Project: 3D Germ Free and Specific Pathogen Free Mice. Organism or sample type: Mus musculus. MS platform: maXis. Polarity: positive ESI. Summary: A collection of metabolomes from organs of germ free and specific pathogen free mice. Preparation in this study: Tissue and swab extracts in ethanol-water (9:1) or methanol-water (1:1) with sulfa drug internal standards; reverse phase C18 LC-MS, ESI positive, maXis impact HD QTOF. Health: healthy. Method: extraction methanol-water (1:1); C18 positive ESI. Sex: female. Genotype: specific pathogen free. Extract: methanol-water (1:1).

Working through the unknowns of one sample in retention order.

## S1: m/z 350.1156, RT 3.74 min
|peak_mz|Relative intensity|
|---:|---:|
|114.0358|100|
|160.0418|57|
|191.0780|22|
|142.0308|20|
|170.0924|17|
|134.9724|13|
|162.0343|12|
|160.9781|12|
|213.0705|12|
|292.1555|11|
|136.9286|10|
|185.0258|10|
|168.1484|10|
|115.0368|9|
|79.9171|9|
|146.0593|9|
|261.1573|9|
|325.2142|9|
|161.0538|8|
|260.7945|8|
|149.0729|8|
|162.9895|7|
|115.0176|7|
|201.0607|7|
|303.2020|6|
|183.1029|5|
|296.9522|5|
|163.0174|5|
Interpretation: Best ion formula, uncertain: C16H20N3O4S+.

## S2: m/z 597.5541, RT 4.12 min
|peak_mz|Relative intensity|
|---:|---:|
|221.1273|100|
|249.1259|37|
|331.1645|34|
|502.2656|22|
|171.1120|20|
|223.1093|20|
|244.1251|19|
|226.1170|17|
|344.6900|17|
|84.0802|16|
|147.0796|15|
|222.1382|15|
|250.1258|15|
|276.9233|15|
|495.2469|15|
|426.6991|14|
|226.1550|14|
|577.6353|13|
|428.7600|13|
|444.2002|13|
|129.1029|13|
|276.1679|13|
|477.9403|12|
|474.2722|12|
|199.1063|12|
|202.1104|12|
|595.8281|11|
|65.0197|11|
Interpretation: Low-mass fragments fit 129.1029 C6H13N2O+, 84.0802 C5H10N+. Often a marker: 84.0802 (lysine or pipecolate immonium); isomers are possible. No confident formula. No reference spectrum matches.

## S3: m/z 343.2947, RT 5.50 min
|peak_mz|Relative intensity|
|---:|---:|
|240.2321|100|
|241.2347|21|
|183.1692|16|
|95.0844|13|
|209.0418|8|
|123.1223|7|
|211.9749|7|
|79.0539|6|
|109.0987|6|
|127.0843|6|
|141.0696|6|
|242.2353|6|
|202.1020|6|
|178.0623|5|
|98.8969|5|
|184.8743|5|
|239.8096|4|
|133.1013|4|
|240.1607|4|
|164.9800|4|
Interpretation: Ion formula C19H39N2O3+; adduct and structure open. This scan alone may not settle the call.
Fragment ions: 79.0539: C6H7+; 133.1013: C10H13+; 141.0696: C11H9+; 240.2321: C15H30NO+

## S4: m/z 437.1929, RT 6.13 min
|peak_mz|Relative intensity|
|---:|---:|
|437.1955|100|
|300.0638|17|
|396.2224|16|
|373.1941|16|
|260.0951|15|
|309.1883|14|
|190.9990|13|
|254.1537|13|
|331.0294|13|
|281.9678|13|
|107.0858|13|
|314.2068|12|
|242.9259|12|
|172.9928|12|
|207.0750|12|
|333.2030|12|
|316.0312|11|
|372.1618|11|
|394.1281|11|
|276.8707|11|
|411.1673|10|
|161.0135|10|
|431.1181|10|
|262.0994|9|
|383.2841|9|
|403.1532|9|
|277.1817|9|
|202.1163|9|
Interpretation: Best ion formula, uncertain: C24H30NaO6+. This scan alone may not settle the call.

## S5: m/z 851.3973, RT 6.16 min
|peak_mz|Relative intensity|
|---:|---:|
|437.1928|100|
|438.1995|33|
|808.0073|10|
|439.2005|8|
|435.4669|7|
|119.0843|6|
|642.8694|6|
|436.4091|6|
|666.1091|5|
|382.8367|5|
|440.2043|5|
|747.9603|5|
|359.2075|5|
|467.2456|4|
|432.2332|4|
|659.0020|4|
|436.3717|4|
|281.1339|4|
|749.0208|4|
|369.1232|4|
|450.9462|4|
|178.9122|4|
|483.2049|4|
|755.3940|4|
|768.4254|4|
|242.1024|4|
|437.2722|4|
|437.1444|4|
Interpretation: Best ion formula, uncertain: C48H60NaO12+. This scan alone may not settle the call.
Fragment ions: 281.1339: C22H17+; 359.2075: C18H31O7+; 437.1928: C24H30NaO6+

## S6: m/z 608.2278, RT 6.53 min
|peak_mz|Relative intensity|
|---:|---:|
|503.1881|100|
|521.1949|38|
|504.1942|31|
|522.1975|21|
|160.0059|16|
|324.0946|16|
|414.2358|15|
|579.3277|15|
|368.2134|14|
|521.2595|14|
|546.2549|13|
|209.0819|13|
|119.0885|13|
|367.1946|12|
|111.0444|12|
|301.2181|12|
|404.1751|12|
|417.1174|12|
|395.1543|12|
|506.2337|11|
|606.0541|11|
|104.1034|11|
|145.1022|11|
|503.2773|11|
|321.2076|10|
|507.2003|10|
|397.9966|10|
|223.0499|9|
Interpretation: Low-mass fragments fit 145.1022 C11H13+, 111.0444 C6H7O2+. No confident formula. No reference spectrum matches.

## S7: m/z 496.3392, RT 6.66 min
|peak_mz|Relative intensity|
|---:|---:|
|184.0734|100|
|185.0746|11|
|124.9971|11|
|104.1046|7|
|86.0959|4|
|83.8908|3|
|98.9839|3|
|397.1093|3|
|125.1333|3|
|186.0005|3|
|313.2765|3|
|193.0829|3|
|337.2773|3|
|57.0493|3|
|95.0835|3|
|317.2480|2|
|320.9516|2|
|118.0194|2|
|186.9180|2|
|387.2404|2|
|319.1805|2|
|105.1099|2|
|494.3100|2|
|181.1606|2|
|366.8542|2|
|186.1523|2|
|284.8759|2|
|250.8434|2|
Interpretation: Ion formula C24H51NO7P+; adduct and structure open. Likely class: Glycerophospholipids. This scan alone may not settle the call.
Fragment ions: 86.0959: C5H12N+; 184.0734: C5H15NO4P+

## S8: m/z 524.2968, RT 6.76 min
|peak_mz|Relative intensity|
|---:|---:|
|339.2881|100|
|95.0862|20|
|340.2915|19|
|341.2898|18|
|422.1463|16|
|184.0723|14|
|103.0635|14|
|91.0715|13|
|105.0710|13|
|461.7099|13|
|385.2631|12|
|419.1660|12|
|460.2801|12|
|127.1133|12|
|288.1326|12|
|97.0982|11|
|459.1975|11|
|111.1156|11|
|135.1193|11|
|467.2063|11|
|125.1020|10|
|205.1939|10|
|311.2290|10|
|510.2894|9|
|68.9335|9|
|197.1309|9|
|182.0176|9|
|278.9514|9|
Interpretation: Tentatively the lipid LPS 18:1 (C24H46NO9P, [M+H]+).
Fragment ions: 95.0862: C7H11+; 184.0723: C5H15NO4P+; 197.1309: C8H22O3P+; 205.1939: C15H25+; 339.2881: C21H39O3+
